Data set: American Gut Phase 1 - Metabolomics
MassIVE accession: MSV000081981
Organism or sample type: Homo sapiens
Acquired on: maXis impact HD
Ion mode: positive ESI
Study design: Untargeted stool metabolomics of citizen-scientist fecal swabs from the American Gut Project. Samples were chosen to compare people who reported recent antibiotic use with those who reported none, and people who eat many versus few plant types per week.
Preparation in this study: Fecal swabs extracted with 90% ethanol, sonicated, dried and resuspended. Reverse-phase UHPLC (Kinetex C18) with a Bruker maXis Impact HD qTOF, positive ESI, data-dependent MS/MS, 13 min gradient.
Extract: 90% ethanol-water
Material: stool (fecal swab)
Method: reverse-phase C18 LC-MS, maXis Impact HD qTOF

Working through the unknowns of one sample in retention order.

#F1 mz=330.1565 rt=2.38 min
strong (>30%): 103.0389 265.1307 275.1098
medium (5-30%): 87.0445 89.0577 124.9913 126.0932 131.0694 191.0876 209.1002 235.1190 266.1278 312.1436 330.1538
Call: By mass alone: 103.0389 C4H7O3+, 87.0445 C4H7O2+.

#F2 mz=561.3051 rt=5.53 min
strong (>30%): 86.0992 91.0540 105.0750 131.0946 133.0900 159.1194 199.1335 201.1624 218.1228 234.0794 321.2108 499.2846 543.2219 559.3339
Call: By mass alone: 91.0540 C7H7+. Often a marker: 91.0540 (benzyl or tropylium); isomers are possible.

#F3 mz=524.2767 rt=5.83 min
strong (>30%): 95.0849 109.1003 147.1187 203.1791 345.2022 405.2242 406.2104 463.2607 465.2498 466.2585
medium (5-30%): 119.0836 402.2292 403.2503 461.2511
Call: By mass alone: 109.1003 C8H13+, 95.0849 C7H11+.

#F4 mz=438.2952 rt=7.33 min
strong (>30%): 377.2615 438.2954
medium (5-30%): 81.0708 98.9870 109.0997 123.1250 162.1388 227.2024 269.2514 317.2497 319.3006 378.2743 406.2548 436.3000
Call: Precursor loses C2H4O2 to 378.2743.

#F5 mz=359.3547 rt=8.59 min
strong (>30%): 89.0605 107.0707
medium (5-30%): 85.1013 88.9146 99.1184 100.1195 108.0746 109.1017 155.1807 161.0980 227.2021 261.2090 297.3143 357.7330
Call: By mass alone: 109.1017 C8H13+, 107.0707 C4H11O3+, 89.0605 C4H9O2+, 85.1013 C6H13+. Often a marker: 89.0605 (polyethylene glycol unit); isomers are possible.

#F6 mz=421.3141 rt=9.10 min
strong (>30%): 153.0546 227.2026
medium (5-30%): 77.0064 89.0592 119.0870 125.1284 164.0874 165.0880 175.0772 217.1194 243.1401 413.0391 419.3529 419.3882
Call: By mass alone: 153.0546 C8H9O3+, 89.0592 C4H9O2+.

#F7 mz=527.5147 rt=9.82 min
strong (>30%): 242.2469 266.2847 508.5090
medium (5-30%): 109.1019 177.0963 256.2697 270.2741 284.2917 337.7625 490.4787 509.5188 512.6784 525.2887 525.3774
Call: By mass alone: 109.1019 C8H13+.

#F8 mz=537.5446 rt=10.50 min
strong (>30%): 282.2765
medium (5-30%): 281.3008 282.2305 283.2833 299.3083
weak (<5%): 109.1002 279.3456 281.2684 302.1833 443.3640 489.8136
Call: Candidate ion formulas, none certain: C33H69N4O+, score 0.09.
